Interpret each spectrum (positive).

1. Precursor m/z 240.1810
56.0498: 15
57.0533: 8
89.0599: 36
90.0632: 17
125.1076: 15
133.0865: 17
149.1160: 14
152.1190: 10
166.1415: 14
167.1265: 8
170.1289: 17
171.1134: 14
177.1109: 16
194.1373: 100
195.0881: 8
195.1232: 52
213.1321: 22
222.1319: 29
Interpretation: Best ion formula, uncertain: C10H26NO5+. This spectrum alone may not be enough to confirm it. The spectrum may be mixed. Eluted at 0.3 min. Collision energy 40.

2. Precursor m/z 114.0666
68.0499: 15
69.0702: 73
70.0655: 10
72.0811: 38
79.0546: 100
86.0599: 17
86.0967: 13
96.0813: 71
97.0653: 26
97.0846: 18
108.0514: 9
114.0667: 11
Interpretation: Best ion formula, uncertain: C4H8N3O+. This spectrum alone may not be enough to confirm it. The spectrum may be mixed. Eluted at 0.2 min. Collision energy 40.

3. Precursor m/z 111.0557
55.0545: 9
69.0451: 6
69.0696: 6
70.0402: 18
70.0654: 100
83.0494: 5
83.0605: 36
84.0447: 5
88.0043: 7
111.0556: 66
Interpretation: C5H7N2O+; most likely C5H6N2O as [M+H]+. No structure assigned. The spectrum may be mixed. Eluted at 0.2 min. Collision energy 40.

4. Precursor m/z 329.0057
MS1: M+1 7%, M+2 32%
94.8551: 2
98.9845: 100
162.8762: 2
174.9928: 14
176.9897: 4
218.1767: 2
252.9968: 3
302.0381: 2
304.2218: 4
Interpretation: Ion formula C9H19Cl3O4P+; adduct and structure open. The selected precursor is its M+2 isotope peak. (p = 0.96). Eluted at 0.2 min. Collision energy 40.

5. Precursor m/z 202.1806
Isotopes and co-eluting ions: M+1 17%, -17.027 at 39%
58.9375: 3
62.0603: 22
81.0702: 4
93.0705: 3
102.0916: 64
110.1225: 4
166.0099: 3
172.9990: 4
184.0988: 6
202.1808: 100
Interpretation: Tentatively 4-Hydroxy-1-(2-hydroxyethyl)-2,2,6,6-tetramethylpiperidine, CC1(C)CC(O)CC(C)(C)N1CCO or a related isomer (C11H23NO2, [M+H]+). (p = 0.68). Eluted at 0.2 min. Collision energy 40.
Peak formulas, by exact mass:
  62.0603 = C2H8NO+
  81.0702 = C6H9+
  93.0705 = C7H9+
  102.0916 = C5H12NO+
  202.1808 = precursor
Chance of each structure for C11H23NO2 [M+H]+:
  4-Hydroxy-1-(2-hydroxyethyl)-2,2,6,6-tetramethylpiperidine, CC1(C)CC(O)CC(C)(C)N1CCO 31%
  1-(methoxymethyl)-2,2,6,6-tetramethylpiperidin-4-ol, COCN1C(C)(C)CC(O)CC1(C)C 3%
  none of these 66%

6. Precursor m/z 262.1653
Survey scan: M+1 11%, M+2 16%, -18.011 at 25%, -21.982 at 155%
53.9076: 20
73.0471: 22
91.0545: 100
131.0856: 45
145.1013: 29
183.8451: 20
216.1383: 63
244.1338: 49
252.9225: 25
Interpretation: No annotation. Eluted at 0.2 min. Collision energy 40.

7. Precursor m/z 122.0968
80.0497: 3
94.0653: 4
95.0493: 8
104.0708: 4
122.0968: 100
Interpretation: Ion formula C8H12N+; adduct and structure open. The spectrum may be mixed. Eluted at 0.2 min. Collision energy 40.

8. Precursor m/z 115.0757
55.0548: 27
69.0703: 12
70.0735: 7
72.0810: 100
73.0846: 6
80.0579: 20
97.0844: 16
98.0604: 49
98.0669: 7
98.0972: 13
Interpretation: C6H11O2+; most likely C6H10O2 as [M+H]+. No structure assigned. The spectrum may be mixed. Eluted at 0.3 min. Collision energy 40.

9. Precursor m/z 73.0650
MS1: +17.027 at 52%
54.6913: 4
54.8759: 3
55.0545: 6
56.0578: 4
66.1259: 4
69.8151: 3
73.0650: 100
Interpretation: Ion formula C4H9O+; adduct and structure open. May be an in-source fragment. Eluted at 0.2 min. Collision energy 40.

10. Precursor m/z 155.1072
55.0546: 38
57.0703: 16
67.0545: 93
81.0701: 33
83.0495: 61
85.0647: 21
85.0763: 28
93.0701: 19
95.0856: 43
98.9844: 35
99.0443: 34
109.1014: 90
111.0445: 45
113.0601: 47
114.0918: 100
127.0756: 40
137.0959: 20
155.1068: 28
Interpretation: C9H15O2+; most likely C9H14O2 as [M+H]+. No structure assigned. (p = 0.90) The spectrum may be mixed. Eluted at 0.2 min. Collision energy 40.
Peak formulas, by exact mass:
  55.0546 = C4H7+
  57.0703 = C4H9+ (loss of C5H6O2)
  67.0545 = C5H7+ (loss of C4H8O2)
  81.0701 = C6H9+ (loss of C3H6O2)
  83.0495 = C5H7O+ (loss of C4H8O)
  85.0647 = C5H9O+ (loss of C4H6O)
  93.0701 = C7H9+ (loss of C2H6O2)
  95.0856 = C7H11+ (loss of C2H4O2)
  99.0443 = C5H7O2+ (loss of C4H8)
  109.1014 = C8H13+ (loss of CH2O2)
  111.0445 = C6H7O2+ (loss of C3H8)
  113.0601 = C6H9O2+ (loss of C3H6)
  127.0756 = C7H11O2+ (loss of C2H4)
  137.0959 = C9H13O+ (loss of H2O)
  155.1068 = precursor

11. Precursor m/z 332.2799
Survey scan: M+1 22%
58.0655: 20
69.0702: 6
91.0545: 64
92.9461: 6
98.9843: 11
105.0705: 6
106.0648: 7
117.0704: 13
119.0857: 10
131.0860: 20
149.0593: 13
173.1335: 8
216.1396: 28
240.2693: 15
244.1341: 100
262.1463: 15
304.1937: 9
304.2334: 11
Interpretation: Fragments with one fitting formula: 131.0860 C10H11+, 119.0857 C9H11+, 117.0704 C9H9+, 106.0648 C7H8N+, 105.0705 C8H9+, 91.0545 C7H7+, 69.0702 C5H9+, 58.0655 C3H8N+. Eluted at 0.3 min. Collision energy 40.

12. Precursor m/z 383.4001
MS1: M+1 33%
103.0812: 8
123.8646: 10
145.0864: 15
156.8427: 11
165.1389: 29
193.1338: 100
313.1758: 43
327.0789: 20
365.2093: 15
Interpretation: Fragments with one fitting formula: 165.1389 C10H17N2+, 145.0864 C7H13O3+. Eluted at 0.3 min. Collision energy 40.

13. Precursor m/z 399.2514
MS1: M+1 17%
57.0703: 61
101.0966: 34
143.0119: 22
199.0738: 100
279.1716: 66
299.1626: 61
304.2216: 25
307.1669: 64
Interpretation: [M+H]+ of C18H39O7P; best candidate, uncertain: Tri(butoxyethyl)phosphate, CCCCOCCOP(=O)(OCCOCCCC)OCCOCCCC. (p = 0.66). Eluted at 0.2 min. Collision energy 40.
Peak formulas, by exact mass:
  57.0703 = C4H9+
  101.0966 = C6H13O+
  199.0738 = C6H16O5P+
  299.1626 = C12H28O6P+
Chance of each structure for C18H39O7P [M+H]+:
  Tri(butoxyethyl)phosphate, CCCCOCCOP(=O)(OCCOCCCC)OCCOCCCC 70%
  tris[1-(2-methylpropoxy)ethyl] phosphate, CC(C)COC(C)OP(=O)(OC(C)OCC(C)C)OC(C)OCC(C)C 4%
  none of these 26%

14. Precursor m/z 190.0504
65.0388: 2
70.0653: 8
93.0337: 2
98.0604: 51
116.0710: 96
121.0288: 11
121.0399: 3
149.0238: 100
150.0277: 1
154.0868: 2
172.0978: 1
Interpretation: Best ion formula, uncertain: C10H8NO3+. The spectrum may be mixed. Eluted at 0.3 min. Collision energy 40.

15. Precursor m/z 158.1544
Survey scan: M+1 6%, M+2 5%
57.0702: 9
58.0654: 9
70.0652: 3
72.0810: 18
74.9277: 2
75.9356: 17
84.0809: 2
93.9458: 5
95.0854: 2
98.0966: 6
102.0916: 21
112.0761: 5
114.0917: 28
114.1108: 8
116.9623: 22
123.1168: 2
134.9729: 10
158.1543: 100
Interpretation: C9H20NO+; most likely C9H19NO as [M+H]+. No structure assigned. (p = 0.89). Eluted at 0.2 min. Collision energy 40.
Peak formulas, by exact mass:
  57.0702 = C4H9+
  58.0654 = C3H8N+
  70.0652 = C4H8N+ (loss of C5H12O)
  72.0810 = C4H10N+ (loss of C5H10O)
  84.0809 = C5H10N+ (loss of C4H10O)
  95.0854 = C7H11+ (loss of C2H9NO)
  98.0966 = C6H12N+ (loss of C3H8O)
  102.0916 = C5H12NO+ (loss of C4H8)
  114.0917 = C6H12NO+ (loss of C3H8)
  123.1168 = C9H15+ (loss of H2O + NH3)
  158.1543 = precursor

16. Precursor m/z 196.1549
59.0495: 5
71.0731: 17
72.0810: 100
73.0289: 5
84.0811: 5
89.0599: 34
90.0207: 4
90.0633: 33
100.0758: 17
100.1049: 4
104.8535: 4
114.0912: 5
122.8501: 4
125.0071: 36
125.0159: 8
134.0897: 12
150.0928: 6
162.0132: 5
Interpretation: Best ion formula, uncertain: C8H22NO4+. This spectrum alone may not be enough to confirm it. (p = 0.65) The spectrum may be mixed. Eluted at 0.3 min. Collision energy 40.
Peak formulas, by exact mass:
  59.0495 = C3H7O+
  73.0289 = C3H5O2+
  89.0599 = C4H9O2+

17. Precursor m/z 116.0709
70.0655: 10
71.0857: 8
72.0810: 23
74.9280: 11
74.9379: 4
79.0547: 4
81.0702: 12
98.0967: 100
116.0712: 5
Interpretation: C5H10NO2+; most likely C5H9NO2 as [M+H]+. No structure assigned. Some main peaks are unassigned, so the spectrum may be mixed. The spectrum may be mixed. Eluted at 0.3 min. Collision energy 40.

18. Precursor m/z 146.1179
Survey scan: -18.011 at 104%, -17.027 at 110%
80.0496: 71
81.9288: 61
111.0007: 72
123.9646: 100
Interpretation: Ion formula C7H16NO2+; adduct and structure open. Some main peaks are unassigned, so the spectrum may be mixed. Eluted at 0.2 min. Collision energy 40.

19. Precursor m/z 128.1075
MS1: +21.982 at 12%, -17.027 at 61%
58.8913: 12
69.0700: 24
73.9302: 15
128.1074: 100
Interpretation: Ion formula C7H14NO+; adduct and structure open. Eluted at 0.2 min. Collision energy 40.

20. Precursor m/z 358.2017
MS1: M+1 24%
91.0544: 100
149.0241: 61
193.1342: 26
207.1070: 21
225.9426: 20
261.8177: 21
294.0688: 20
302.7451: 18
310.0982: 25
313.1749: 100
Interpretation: Ion formula C21H28NO4+; adduct and structure open. A better scan would help confirm this. Some main peaks are unassigned, so the spectrum may be mixed. Eluted at 0.3 min. Collision energy 40.

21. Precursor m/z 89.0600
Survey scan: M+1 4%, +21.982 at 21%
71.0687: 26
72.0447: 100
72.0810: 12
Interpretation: Best ion formula, uncertain: C4H9O2+. May be an in-source fragment. Some main peaks are unassigned, so the spectrum may be mixed. Eluted at 0.3 min. Collision energy 40.

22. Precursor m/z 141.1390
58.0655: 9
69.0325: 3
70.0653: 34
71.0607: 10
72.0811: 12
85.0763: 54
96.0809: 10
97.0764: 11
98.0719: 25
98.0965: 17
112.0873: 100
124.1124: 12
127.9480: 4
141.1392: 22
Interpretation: C8H17N2+; most likely C8H16N2 as [M+H]+. No structure assigned. (p = 0.80) The spectrum may be mixed. Eluted at 0.2 min. Collision energy 40.
Peak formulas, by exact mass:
  58.0655 = C3H8N+ (loss of C5H9N)
  70.0653 = C4H8N+ (loss of C4H9N)
  71.0607 = C3H7N2+ (loss of C5H10)
  72.0811 = C4H10N+ (loss of C4H7N)
  85.0763 = C4H9N2+ (loss of C4H8)
  96.0809 = C6H10N+ (loss of C2H7N)
  97.0764 = C5H9N2+ (loss of C3H8)
  98.0965 = C6H12N+ (loss of C2H5N)
  124.1124 = C8H14N+ (loss of NH3)
  141.1392 = precursor

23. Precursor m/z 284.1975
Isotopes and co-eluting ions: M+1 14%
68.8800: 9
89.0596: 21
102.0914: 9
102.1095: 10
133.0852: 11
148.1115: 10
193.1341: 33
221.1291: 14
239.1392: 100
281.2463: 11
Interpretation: Best ion formula, uncertain: C14H26N3O3+. (p = 0.57). Eluted at 0.2 min. Collision energy 40.
Peak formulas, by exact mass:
  102.0914 = C5H12NO+
  148.1115 = C10H14N+
  193.1341 = C11H17N2O+ (loss of C3H9NO2)
  221.1291 = C12H17N2O2+ (loss of C2H9NO)
  239.1392 = C12H19N2O3+ (loss of C2H7N)

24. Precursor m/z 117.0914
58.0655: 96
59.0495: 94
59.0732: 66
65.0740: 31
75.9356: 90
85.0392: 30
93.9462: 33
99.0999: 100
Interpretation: Best ion formula, uncertain: C6H13O2+. Some main peaks are unassigned, so the spectrum may be mixed. The spectrum may be mixed. Eluted at 0.3 min. Collision energy 40.

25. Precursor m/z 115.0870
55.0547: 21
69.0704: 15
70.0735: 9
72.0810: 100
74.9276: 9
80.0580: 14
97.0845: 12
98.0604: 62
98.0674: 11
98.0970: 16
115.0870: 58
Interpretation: Tentative formulas, best first: C5H11N2O+ (56% of fragment height). The first would be C5H10N2O as [M+H]+. Under C5H11N2O+: peaks explained: 98.0604 C5H8NO+, 72.0810 C4H10N+, 55.0547 C4H7+. Losses from the precursor: NH3 to 98.0604, HNCO to 72.0810. The spectrum may be mixed. Eluted at 0.3 min. Collision energy 40.

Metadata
Instrument: Thermo Q Exactive HF-X Orbitrap
Study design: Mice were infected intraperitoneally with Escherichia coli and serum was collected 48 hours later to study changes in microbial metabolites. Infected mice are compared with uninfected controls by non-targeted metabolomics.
This injection: method: positive ion data-dependent MS/MS; run type: pooled QC; chromatography: HILIC; SeQuant ZIC- pHILIC (150 x 2.1mm,5um); material: Blood (serum)
Dataset: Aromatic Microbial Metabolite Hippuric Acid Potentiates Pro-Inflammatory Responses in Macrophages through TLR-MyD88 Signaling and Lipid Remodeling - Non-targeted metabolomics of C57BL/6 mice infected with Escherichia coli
